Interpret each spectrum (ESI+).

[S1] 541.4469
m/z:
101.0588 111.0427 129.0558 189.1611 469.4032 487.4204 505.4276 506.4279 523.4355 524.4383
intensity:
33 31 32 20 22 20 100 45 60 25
Tentative composition C32H61O6+. It comes off at 651 s.

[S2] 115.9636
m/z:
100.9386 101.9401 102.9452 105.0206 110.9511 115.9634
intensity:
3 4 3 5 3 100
Likely inorganic or metal-containing ion. It comes off at 651 s.

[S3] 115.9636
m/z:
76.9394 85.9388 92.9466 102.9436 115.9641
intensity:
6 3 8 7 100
Likely inorganic or metal-containing ion. It comes off at 652 s.

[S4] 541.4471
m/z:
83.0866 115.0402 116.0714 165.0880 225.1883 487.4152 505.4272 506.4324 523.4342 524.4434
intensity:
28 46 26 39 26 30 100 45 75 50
Ion formula C32H61O6+; adduct and structure open. A better scan would help confirm this. It comes off at 652 s.

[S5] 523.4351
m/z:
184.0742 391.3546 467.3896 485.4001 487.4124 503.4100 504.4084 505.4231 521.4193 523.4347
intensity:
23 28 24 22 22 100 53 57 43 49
Tentative composition C32H59O5+. A better scan would help confirm this. It comes off at 653 s.

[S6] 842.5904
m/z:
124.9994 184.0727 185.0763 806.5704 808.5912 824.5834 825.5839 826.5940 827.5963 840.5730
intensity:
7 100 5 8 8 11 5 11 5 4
Probably PC 38:4;O2, C46H84NO10P, as [M+H]+. It comes off at 653 s.
Peak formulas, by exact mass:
  184.0727: C5H15NO4P+
  124.9994: C2H6O4P+

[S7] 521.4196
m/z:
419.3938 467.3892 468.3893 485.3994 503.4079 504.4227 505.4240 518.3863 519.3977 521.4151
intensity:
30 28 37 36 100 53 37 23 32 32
Tentative composition C32H57O5+. It comes off at 654 s.

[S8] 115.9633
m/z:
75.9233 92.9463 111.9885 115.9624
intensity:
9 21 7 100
Likely inorganic or metal-containing ion. A better scan would help confirm this. It comes off at 654 s.

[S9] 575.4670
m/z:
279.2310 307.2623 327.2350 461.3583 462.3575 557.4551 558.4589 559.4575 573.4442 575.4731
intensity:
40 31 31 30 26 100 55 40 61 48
Ion formula C36H63O5+; adduct and structure open. It comes off at 654 s.

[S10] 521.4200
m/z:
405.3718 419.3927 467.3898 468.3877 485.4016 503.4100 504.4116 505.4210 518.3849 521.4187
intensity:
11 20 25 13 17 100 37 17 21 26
Tentative composition C32H57O5+. It comes off at 655 s.

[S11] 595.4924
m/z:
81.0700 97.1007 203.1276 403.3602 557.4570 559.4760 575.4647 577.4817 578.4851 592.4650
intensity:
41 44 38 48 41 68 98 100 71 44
Tentative composition C36H67O6+. It comes off at 655 s.

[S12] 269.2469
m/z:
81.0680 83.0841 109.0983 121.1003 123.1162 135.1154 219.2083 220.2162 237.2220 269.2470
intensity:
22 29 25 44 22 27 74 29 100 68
Ion formula C17H33O2+; adduct and structure open. It comes off at 655 s.

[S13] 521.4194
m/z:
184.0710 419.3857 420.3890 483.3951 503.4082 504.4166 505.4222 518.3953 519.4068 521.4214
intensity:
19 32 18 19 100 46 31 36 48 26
Tentative composition C32H57O5+. It comes off at 656 s.
Peak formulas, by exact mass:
  521.4214: C32H57O5+ precursor
  504.4166: C32H56O4+•
  503.4082: C32H55O4+ loss of H2O
  419.3857: C28H51O2+

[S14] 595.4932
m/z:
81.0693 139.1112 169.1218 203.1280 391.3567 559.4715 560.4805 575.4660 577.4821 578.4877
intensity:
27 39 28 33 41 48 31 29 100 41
Tentative composition C36H67O6+. It comes off at 657 s.
Peak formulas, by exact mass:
  577.4821: C36H65O5+ loss of H2O
  559.4715: C36H63O4+ loss of 2 H2O
  391.3567: C26H47O2+
  169.1218: C10H17O2+
  139.1112: C9H15O+
  81.0693: C6H9+

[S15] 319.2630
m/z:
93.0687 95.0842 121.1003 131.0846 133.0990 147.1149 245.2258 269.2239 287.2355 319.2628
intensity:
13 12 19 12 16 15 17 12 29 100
A weak lead: FA 20:4 methyl ester, C21H34O2, [M+H]+. It comes off at 657 s.
Peak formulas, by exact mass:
  319.2628: C21H35O2+ precursor
  287.2355: C20H31O+ loss of CH4O
  245.2258: C18H29+ loss of C3H6O2
  131.0846: C10H11+
  121.1003: C9H13+
  95.0842: C7H11+
  93.0687: C7H9+

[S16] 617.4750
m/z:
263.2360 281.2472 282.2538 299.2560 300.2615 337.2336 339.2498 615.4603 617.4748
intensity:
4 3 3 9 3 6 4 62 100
Tentative composition C36H66NaO6+. A better scan would help confirm this. It comes off at 657 s.

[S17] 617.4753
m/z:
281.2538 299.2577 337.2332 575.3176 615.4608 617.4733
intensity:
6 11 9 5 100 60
Tentative composition C36H66NaO6+. A better scan would help confirm this. It comes off at 658 s.

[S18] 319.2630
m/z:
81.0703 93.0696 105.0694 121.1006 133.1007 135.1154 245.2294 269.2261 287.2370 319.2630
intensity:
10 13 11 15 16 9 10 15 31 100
A weak lead: FA 20:4 methyl ester, C21H34O2, [M+H]+. It comes off at 659 s.
Peak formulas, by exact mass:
  319.2630: C21H35O2+ precursor
  287.2370: C20H31O+ loss of CH4O
  269.2261: C20H29+ loss of CH6O2
  135.1154: C10H15+
  133.1007: C10H13+
  121.1006: C9H13+
  105.0694: C8H9+
  93.0696: C7H9+
  81.0703: C6H9+

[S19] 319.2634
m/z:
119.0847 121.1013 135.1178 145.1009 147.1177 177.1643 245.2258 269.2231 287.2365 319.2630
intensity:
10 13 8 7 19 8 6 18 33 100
A weak lead: FA 20:4 methyl ester, C21H34O2, [M+H]+. It comes off at 660 s.
Peak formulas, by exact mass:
  319.2630: C21H35O2+ precursor
  287.2365: C20H31O+ loss of CH4O
  245.2258: C18H29+ loss of C3H6O2
  145.1009: C11H13+
  121.1013: C9H13+
  119.0847: C9H11+

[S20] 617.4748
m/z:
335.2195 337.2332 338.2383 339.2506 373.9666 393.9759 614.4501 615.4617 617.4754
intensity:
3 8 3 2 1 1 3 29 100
Tentative composition C36H66NaO6+. A better scan would help confirm this. It comes off at 662 s.

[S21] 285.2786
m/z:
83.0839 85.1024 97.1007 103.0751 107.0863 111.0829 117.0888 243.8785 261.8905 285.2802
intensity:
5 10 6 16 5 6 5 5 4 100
Low-mass fragments fit 103.0751 C5H11O2+, 97.1007 C7H13+. It comes off at 663 s.

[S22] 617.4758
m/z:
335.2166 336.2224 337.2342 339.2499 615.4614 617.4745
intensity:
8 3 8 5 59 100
Tentative composition C36H66NaO6+. A better scan would help confirm this. It comes off at 663 s.

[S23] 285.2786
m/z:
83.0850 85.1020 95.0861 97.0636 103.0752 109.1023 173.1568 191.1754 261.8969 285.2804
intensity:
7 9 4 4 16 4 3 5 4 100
Low-mass fragments fit 103.0752 C5H11O2+, 83.0850 C6H11+. It comes off at 665 s.

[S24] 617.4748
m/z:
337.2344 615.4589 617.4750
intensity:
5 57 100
Tentative composition C36H66NaO6+. A better scan would help confirm this. It comes off at 666 s.

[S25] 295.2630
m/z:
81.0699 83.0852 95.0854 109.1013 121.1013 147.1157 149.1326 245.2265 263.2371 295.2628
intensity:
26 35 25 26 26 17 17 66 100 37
Ion formula C19H35O2+; adduct and structure open. Likely class: Fatty Acyls. It comes off at 668 s.
Peak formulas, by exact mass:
  295.2628: C19H35O2+ precursor
  245.2265: C18H29+ loss of CH6O2
  149.1326: C11H17+
  147.1157: C11H15+
  121.1013: C9H13+
  109.1013: C8H13+
  95.0854: C7H11+
  83.0852: C6H11+
  81.0699: C6H9+

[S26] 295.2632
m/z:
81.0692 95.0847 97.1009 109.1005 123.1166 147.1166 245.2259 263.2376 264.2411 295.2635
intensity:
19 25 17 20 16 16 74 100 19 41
Ion formula C19H35O2+; adduct and structure open. It comes off at 669 s.
Peak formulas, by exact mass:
  295.2635: C19H35O2+ precursor
  245.2259: C18H29+ loss of CH6O2
  147.1166: C11H15+
  123.1166: C9H15+
  109.1005: C8H13+
  97.1009: C7H13+
  95.0847: C7H11+
  81.0692: C6H9+

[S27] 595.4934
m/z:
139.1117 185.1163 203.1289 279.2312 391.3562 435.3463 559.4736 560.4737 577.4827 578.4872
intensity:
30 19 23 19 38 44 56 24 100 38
Tentative composition C36H67O6+. It comes off at 670 s.
Peak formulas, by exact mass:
  577.4827: C36H65O5+ loss of H2O
  435.3463: C27H47O4+
  391.3562: C26H47O2+
  279.2312: C18H31O2+
  185.1163: C10H17O3+
  139.1117: C9H15O+

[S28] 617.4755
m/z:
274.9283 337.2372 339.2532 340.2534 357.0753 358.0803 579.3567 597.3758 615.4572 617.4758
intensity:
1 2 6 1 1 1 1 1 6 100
Ion C36H66NaO6+, likely [M+Na]+ of C36H66O6; structure open. It comes off at 672 s.

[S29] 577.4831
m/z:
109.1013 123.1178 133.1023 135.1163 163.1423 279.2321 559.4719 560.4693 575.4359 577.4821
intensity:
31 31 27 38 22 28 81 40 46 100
Tentative composition C36H65O5+. It comes off at 672 s.

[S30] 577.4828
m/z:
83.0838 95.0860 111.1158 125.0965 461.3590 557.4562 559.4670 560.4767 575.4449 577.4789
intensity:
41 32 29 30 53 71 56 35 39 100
Tentative composition C36H65O5+. It comes off at 675 s.

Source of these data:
Species: Homo sapiens
MS platform: maXis 4G
Preparation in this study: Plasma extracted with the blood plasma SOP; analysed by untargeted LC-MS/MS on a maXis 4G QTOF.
Clinical group: liver cirrhosis
Material: blood plasma
Project: Nobel twin study blood plasma
Keywords: blood, serum, twins, NAFLD, Cirrhosis
